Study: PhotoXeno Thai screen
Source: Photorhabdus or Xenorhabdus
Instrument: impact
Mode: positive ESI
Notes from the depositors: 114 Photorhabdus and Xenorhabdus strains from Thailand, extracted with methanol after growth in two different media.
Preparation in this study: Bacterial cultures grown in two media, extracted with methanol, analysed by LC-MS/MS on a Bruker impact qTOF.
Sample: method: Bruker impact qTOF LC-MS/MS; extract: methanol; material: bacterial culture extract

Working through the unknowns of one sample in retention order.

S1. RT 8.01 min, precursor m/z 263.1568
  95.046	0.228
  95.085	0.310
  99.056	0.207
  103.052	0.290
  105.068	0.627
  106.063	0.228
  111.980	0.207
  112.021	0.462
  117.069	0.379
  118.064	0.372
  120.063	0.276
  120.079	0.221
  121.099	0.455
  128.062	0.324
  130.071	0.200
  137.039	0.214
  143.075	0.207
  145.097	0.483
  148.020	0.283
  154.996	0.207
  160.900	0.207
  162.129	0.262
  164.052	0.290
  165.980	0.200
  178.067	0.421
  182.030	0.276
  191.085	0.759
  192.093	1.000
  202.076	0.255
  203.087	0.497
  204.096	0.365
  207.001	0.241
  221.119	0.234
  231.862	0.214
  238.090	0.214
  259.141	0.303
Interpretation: Fragments with one fitting formula: 120.063 C4H10NO3+, 99.056 C4H7N2O+. Formula: undetermined. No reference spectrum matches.

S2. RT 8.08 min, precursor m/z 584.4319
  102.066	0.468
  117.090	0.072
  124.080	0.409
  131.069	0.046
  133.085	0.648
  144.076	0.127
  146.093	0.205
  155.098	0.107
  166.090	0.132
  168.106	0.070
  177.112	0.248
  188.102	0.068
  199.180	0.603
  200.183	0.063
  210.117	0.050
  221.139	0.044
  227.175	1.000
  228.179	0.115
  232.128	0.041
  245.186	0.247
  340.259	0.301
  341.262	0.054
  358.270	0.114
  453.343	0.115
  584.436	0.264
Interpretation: [M+H]+ of C30H57N5O6; a weak lead is CC(C)CC(N)C(=O)NC(CC(C)C)C(=O)NC(CC(C)C)C(=O)NC(CC(C)C)C(=O)NC(CC(C)C)C(=O)O or something close to it.
Structure candidates for C30H57N5O6 [M+H]+, most likely first: CC(C)CC(N)C(=O)NC(CC(C)C)C(=O)NC(CC(C)C)C(=O)NC(CC(C)C)C(=O)NC(CC(C)C)C(=O)O (0.33); CCC(C)C(NC(=O)C(CC(C)C)NC(=O)C(NC(=O)C(CC(C)C)NC(=O)C(N)CC(C)C)C(C)CC)C(=O)O (0.03); none of these (0.64)
Fragment ions: 102.066 = C3H8N3O+; 117.090 = C6H13O2+; 131.069 = C6H11O3+; 144.076 = C5H10N3O2+; 188.102 = C7H14N3O3+; 199.180 = C11H23N2O+; 210.117 = C5H16N5O4+; 227.175 = C12H23N2O2+; 232.128 = C9H18N3O4+; 340.259 = C18H34N3O3+; 358.270 = C18H36N3O4+; 584.436 = precursor

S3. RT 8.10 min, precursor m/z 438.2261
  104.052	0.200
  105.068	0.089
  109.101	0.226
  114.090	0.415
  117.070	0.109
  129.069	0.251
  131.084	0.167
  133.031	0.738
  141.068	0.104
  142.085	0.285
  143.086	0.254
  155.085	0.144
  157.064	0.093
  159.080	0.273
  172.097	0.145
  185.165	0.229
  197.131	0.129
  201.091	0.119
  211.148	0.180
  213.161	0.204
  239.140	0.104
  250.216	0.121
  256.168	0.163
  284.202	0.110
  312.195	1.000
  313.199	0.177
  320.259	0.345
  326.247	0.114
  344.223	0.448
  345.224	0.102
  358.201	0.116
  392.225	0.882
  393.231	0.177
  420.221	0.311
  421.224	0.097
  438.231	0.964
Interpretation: Candidate ion formulas, none certain: C23H36NO5S+, score 0.22. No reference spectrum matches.

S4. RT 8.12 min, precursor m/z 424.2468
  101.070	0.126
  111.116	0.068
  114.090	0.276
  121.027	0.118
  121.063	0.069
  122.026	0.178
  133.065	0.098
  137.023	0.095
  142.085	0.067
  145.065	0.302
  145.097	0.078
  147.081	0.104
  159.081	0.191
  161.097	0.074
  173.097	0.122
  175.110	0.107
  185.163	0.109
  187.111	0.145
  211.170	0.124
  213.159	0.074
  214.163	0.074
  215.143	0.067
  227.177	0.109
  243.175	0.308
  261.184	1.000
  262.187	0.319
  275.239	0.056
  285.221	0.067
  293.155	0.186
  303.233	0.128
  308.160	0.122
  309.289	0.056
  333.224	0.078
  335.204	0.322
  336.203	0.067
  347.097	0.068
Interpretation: Fragments with one fitting formula: 111.116 C8H15+, 101.070 C4H9N2O+. Formula: undetermined. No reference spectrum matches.

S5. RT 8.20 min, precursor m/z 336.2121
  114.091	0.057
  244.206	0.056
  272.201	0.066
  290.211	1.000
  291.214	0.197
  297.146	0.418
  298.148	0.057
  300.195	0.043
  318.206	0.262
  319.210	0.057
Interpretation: Best ion formula, uncertain: C19H30NO4+.
Fragment ions: 114.091 = C6H12NO+; 244.206 = C17H26N+; 272.201 = C18H26NO+; 290.211 = C18H28NO2+; 300.195 = C19H26NO2+; 318.206 = C19H28NO3+

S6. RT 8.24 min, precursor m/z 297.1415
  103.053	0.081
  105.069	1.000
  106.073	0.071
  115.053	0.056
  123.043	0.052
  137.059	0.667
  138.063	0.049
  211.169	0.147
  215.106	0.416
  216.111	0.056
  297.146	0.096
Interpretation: Candidate ion formulas, none certain: C14H21N2O5+, score 0.29. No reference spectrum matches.

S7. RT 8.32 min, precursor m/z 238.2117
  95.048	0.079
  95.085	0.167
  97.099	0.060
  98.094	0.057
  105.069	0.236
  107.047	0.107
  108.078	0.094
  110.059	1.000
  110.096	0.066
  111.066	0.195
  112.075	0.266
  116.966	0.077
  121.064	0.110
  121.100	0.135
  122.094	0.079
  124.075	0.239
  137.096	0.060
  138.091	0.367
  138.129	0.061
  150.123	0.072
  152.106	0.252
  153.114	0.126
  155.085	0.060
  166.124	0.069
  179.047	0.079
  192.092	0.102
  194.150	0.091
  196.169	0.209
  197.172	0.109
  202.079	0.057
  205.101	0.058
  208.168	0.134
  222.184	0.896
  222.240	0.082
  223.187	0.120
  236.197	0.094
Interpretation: Fragments with one fitting formula: 98.094 C6H12N+, 97.099 C7H13+. Formula: undetermined. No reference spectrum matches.

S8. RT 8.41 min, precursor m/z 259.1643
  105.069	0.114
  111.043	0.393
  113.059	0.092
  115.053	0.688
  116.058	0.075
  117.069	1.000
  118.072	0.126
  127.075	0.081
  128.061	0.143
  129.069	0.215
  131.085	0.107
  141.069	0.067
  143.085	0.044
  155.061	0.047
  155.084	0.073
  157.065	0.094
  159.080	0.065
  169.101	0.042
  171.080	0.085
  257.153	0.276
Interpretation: Candidate ion formulas, none certain: C12H23N2O4+, score 0.09. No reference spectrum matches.

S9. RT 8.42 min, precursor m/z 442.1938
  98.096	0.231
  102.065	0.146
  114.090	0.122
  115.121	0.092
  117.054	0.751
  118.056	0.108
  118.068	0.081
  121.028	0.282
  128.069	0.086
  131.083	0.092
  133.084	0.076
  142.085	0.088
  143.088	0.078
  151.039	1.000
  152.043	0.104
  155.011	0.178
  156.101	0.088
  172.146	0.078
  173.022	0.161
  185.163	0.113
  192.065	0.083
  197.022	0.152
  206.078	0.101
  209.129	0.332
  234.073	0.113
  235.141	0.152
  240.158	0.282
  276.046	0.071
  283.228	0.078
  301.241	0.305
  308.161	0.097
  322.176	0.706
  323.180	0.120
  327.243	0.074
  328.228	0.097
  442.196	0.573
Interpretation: Fragments with one fitting formula: 115.121 C6H15N2+, 98.096 C6H12N+. Candidate ion formulas, none certain: C23H28N3O6+, score 0.17. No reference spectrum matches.

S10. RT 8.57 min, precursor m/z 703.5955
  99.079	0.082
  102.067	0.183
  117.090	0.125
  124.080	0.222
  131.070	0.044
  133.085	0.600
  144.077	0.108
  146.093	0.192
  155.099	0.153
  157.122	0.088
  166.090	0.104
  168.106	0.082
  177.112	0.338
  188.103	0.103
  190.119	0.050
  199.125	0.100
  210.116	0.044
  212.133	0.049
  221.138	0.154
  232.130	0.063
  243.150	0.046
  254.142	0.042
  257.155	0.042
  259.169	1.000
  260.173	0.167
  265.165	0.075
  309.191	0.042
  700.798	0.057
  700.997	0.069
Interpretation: Candidate ion formulas, none certain: C41H84O6P+, score 0.40. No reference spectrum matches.

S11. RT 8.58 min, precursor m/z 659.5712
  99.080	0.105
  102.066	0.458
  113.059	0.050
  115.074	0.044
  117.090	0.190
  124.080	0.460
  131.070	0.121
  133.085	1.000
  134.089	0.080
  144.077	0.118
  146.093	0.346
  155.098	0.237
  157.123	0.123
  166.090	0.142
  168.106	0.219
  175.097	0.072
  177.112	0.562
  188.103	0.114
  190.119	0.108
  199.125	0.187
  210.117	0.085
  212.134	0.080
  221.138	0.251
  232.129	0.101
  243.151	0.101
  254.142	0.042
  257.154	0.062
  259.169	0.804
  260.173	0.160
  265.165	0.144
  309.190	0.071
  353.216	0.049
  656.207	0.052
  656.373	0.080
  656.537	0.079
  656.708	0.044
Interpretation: Candidate ion formulas, none certain: C39H80O5P+, score 0.09. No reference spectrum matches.

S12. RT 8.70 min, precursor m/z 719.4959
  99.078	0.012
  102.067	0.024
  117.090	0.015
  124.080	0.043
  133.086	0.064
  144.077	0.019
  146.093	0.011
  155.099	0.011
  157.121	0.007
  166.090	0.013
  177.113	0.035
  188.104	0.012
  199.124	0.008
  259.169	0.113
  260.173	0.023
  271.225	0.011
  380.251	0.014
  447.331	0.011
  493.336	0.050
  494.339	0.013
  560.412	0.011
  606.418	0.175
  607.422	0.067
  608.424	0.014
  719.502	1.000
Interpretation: Ion C36H68N6NaO7+, likely [M+Na]+ of C36H68N6O7; structure open. Likely class: Carboxylic acids and derivatives. This ion alone may not settle the call.
Fragment ions: 102.067 = C3H8N3O+; 117.090 = C6H13O2+; 157.121 = C9H17O2+; 259.169 = C17H23O2+; 719.502 = precursor

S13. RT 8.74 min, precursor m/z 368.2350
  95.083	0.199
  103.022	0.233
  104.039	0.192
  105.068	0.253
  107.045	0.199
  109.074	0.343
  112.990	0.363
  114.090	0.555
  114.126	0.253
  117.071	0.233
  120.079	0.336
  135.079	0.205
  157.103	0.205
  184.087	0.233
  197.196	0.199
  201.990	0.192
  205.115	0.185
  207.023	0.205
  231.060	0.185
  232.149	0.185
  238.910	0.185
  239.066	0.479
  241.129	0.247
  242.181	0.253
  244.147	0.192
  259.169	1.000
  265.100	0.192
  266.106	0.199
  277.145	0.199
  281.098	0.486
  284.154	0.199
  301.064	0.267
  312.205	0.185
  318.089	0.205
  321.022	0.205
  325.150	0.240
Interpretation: Fragments with one fitting formula: 114.126 C7H16N+. Formula: undetermined. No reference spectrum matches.

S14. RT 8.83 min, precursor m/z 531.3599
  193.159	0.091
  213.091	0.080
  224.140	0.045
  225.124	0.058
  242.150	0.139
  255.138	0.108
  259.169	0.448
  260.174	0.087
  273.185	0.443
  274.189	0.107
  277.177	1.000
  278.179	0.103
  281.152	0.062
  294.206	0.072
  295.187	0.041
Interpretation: Candidate ion formulas, none certain: C27H51N2O8+, score 0.10. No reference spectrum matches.

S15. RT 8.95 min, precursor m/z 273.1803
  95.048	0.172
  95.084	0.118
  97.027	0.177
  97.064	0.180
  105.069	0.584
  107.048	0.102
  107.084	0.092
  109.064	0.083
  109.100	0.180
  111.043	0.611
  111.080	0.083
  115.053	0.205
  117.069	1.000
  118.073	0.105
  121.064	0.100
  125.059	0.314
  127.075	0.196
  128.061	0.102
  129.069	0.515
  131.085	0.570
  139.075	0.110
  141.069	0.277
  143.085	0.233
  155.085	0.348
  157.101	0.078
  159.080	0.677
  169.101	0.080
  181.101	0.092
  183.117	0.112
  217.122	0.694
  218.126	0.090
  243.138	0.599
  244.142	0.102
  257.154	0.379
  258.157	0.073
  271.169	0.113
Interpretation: Candidate ion formulas, none certain: C18H25O2+, score 0.28. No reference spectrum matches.

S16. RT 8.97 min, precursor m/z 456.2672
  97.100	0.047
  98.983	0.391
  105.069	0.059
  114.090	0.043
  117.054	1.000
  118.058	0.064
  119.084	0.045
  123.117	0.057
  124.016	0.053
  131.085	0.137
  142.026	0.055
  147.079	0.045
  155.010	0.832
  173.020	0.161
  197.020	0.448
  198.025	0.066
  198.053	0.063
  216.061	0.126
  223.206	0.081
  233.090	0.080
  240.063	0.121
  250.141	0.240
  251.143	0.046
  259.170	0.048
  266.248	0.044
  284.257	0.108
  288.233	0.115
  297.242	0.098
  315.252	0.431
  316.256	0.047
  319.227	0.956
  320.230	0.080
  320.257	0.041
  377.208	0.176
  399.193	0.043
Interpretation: A weak lead: LPE 15:0;O, C20H42NO8P, [M+H]+.
Fragment ions: 97.100 = C7H13+; 98.983 = H4O4P+; 105.069 = C8H9+; 114.090 = C6H12NO+; 117.054 = C5H9O3+; 119.084 = C9H11+; 123.117 = C9H15+; 131.085 = C10H11+; 142.026 = C2H9NO4P+; 147.079 = C10H11O+; 173.020 = C3H10O6P+; 216.061 = C5H15NO6P+; 223.206 = C15H27O+; 233.090 = C10H18O4P+; 250.141 = C14H20NO3+; 259.170 = C17H23O2+; 266.248 = C17H32NO+; 284.257 = C17H34NO2+; 288.233 = C19H30NO+; 297.242 = C18H33O3+; 315.252 = C18H35O4+; 377.208 = C18H34O6P+
